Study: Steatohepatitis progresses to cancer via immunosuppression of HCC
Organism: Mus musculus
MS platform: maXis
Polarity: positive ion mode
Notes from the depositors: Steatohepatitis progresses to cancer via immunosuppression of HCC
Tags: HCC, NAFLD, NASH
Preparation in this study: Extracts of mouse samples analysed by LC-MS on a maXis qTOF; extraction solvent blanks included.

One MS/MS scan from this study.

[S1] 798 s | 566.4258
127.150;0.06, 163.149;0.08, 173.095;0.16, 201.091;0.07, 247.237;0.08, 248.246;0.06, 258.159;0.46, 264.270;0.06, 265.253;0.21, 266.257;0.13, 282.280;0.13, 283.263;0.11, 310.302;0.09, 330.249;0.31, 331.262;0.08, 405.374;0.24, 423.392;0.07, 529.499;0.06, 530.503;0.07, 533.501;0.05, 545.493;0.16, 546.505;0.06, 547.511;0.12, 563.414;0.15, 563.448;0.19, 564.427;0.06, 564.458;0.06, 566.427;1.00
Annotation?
Tentative composition C30H56N5O5+. This spectrum alone may not be enough to confirm it.
Structure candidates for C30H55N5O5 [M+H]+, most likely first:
  O=C1CCCCCNC(=O)CCCCCNC(=O)CCCCCNC(=O)CCCCCNC(=O)CCCCCN1, p=24%
  something else, p=76%
